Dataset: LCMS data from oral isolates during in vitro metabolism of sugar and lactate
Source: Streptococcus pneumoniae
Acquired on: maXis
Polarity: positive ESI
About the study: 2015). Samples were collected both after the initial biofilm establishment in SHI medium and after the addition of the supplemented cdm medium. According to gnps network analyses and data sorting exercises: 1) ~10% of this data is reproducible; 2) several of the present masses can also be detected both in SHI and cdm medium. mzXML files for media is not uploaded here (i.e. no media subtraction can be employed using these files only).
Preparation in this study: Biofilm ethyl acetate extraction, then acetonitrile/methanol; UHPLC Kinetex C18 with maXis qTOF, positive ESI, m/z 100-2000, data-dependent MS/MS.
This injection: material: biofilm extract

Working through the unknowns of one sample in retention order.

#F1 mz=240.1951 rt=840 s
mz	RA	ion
240.1960	100.00	C14H26NO2+ (precursor)
152.1073	16.27	C9H14NO+
95.0845	11.07	C7H11+
181.1579	9.15	C12H21O+
148.1110	7.98
138.1388	7.56
223.1858	7.34
222.1915	7.02
137.1301	6.17
182.1591	6.17
136.1252	6.06
153.1671	5.74
143.0755	5.64
123.1210	5.53
124.0769	5.53	C7H10NO+
110.0711	5.32
125.0956	5.11	C8H13O+
180.1768	5.11
184.1333	5.00	C10H18NO2+
107.0870	4.57	C8H11+
173.1148	3.41
Interpretation: Ion formula probably C14H26NO2+. This scan alone may not settle the call.

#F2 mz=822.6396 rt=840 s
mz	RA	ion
822.6418	100.00	C46H89NNaO9+ (precursor)
688.6287	15.91	C44H82NO4+
217.1054	8.91
642.5948	7.54
820.5809	7.06
226.9498	6.28
689.6336	5.86
150.1293	5.62	C10H16N+
819.4546	5.62
227.9472	4.49
136.1153	4.37
135.0006	4.24
209.1225	4.24
306.9696	4.13
172.1191	3.95
224.0608	3.65
151.1320	3.47
606.4854	3.47	C33H68NO8+
362.9198	3.41
748.5869	3.41
583.3802	3.35	C30H56NaO9+
758.5134	3.35
184.0744	3.29
513.4777	3.29
820.2092	3.29
480.3470	3.23	C24H50NO8+
215.1807	3.11	C16H23+
271.1377	3.11	C10H23O8+
818.2041	3.11
399.2160	3.05
270.2438	2.99	C16H32NO2+
779.5272	2.99
803.5469	2.99
427.3140	2.93
512.3238	2.93	C25H47NNaO8+
786.4512	2.93
Interpretation: Ion formula probably C46H89NNaO9+. This ion alone may not settle the call.

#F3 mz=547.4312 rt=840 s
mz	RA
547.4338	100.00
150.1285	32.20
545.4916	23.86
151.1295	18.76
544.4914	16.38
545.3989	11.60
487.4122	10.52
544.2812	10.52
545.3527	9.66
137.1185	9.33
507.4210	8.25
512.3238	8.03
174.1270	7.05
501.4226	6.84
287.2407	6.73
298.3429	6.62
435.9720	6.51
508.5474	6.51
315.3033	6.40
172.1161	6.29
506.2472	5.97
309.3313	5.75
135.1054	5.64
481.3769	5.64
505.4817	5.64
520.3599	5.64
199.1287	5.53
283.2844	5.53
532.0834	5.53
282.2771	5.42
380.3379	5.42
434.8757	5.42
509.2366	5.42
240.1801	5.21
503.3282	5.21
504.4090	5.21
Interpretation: Neutral losses: CH2O2 to 501.4226. Low-mass fragments fit 150.1285 C10H16N+. No confident formula. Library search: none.

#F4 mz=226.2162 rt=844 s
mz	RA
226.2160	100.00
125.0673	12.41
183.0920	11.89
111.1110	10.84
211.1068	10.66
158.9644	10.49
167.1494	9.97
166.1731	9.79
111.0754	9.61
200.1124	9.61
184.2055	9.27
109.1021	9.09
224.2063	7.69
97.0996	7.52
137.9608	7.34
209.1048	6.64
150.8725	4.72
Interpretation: Ion formula probably C14H28NO+. This scan alone may not settle the call.

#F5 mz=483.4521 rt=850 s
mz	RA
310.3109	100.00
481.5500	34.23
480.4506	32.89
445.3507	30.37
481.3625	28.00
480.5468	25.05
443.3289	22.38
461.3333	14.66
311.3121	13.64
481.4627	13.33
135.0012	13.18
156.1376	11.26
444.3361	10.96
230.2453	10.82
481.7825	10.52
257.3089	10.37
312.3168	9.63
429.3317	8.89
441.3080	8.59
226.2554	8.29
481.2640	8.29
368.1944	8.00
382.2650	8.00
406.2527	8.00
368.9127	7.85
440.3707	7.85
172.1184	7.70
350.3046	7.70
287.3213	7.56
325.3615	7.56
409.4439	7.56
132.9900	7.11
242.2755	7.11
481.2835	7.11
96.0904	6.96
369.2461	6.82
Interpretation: Ion formula probably C29H59N2O3+. This scan alone may not settle the call. Much of the strong signal is not assigned to this ion.

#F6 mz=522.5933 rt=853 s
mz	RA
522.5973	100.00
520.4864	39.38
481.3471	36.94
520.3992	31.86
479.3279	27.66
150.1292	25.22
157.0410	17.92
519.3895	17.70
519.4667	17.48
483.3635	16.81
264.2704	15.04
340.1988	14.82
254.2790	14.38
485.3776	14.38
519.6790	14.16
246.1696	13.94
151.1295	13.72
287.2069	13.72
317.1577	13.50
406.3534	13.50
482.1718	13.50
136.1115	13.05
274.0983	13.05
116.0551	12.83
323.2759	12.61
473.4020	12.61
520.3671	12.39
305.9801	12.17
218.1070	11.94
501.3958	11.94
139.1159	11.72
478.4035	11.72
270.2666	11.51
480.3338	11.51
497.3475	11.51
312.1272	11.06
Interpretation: Ion formula probably C36H76N+. This scan alone may not settle the call. Much of the strong signal is not assigned to this ion.

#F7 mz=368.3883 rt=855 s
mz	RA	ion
368.3891	100.00	C24H50NO+ (precursor)
312.3256	18.84	C20H42NO+
130.1578	15.43	C8H20N+
256.2614	8.23	C16H34NO+
313.3250	3.68
366.2310	2.77
366.1407	1.88
131.1673	1.77
203.1397	1.77
128.1444	1.72	C8H18N+
240.2450	1.72
176.0627	1.58
158.1504	1.52
111.1197	1.50
263.0555	1.50
321.8643	1.47
327.2350	1.47
231.0920	1.44
212.2018	1.41	C13H26NO+
257.2742	1.38
334.1001	1.38
129.8487	1.33
156.1396	1.33	C9H18NO+
116.0508	1.27
328.2186	1.27
236.2363	1.22
309.1529	1.22
312.3806	1.22
335.7902	1.11
352.1850	1.11
314.3364	1.08
366.3148	1.08
168.1754	1.05	C11H22N+
184.8903	1.05
Interpretation: Ion formula probably C24H50NO+. This scan alone may not settle the call.

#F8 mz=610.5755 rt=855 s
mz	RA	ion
310.3112	100.00	C20H40NO+
592.5662	35.18	C38H74NO3+
328.3226	29.47	C20H42NO2+
311.3143	21.20
593.5702	18.02
150.1268	13.35	C10H16N+
329.3250	9.14
610.5768	6.17	C38H76NO4+ (precursor)
151.1306	5.05
312.3176	4.00
569.4504	2.71
607.4744	2.59
172.1134	2.53
608.5166	2.42
283.2678	2.39
594.5687	2.35
608.4360	2.10
607.4371	2.01
Interpretation: Likely formula C38H75NO4 ([M+H]+, ion C38H76NO4+).

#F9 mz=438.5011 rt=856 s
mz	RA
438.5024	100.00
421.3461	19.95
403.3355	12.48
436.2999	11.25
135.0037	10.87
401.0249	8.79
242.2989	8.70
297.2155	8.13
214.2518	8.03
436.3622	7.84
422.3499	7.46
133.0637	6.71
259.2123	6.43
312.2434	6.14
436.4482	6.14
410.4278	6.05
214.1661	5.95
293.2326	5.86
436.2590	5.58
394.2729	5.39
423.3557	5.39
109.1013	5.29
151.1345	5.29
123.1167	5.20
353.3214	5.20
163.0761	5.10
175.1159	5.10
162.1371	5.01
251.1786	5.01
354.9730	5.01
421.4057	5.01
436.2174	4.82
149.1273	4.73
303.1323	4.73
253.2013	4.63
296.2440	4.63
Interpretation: Ion formula probably C30H64N+. This scan alone may not settle the call.

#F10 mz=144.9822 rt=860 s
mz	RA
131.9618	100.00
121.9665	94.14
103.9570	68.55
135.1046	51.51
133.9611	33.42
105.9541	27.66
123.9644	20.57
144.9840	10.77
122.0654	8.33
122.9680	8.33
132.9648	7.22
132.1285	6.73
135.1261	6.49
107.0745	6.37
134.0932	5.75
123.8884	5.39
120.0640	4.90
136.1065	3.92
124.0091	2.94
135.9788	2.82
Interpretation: Reads as inorganic or metal-containing ion.

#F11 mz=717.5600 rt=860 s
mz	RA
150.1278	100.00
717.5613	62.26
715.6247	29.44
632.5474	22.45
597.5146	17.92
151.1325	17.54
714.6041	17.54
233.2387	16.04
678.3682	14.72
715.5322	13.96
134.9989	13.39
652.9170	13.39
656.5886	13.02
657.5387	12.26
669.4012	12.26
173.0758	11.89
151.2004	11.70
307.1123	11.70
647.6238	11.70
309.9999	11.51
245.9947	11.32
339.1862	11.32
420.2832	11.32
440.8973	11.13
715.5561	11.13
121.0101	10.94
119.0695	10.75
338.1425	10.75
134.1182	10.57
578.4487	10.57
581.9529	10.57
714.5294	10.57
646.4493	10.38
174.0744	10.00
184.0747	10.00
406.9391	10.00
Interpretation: Neutral losses: C2H4O2 to 657.5387. Low-mass fragments fit 134.1182 C6H16NO2+, 119.0695 C5H11O3+. No confident formula. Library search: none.

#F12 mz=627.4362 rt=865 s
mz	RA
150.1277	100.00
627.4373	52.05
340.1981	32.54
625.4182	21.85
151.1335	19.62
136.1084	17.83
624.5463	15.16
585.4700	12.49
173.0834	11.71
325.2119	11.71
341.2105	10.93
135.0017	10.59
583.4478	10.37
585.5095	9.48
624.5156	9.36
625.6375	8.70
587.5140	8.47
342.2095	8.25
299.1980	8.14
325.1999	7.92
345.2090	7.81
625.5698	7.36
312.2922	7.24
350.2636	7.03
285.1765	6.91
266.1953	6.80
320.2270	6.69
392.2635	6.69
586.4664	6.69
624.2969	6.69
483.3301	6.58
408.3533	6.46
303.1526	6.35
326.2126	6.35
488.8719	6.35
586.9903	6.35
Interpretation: Neutral losses: CO2 to 583.4478. No confident formula. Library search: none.

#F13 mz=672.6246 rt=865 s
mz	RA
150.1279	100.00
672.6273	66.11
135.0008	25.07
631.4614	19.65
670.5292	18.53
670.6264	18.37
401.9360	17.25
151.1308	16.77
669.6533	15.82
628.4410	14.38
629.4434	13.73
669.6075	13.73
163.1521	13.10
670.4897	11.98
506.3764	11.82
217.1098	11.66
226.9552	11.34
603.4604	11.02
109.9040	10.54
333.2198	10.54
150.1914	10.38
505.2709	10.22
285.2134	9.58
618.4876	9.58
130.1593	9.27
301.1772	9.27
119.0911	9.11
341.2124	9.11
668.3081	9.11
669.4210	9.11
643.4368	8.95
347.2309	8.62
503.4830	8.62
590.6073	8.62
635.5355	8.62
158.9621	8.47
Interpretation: Ion formula probably C42H83NNaO3+. This ion alone may not settle the call.

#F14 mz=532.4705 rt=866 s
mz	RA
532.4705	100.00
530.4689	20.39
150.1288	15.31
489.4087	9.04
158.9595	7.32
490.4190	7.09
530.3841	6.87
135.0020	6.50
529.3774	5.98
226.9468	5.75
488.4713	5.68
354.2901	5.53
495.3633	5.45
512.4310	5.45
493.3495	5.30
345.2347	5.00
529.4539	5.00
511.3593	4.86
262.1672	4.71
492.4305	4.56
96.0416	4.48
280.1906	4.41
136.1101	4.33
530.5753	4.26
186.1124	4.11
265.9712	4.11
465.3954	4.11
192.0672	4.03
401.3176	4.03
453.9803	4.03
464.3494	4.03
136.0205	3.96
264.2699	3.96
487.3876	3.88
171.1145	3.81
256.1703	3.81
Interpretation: Ion formula probably C32H63NNaO3+. This ion alone may not settle the call.

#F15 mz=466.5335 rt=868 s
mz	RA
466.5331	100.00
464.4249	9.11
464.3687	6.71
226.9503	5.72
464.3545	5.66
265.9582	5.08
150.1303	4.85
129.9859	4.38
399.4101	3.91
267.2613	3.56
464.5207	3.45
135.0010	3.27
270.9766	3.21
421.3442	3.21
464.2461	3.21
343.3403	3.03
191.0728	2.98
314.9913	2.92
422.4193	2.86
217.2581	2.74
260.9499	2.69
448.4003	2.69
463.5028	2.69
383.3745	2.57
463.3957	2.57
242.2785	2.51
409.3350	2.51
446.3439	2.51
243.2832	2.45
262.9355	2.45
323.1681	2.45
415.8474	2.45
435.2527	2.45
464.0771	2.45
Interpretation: Ion formula probably C32H68N+. This scan alone may not settle the call.

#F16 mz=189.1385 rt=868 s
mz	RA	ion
189.1401	100.00	C12H17N2+ (precursor)
134.0959	52.69	C9H12N+
149.1196	47.00
148.1120	17.74	C10H14N+
174.1279	9.89
134.1215	5.81
158.0925	5.81
175.1290	5.71
135.1046	5.10
159.0874	4.79
173.1014	4.59
147.1049	4.49
131.0622	4.28
161.1146	4.08
136.8271	3.98
150.1262	3.77	C10H16N+
160.1082	2.35
Interpretation: The ion is C12H17N2+. This scan alone may not settle the call.
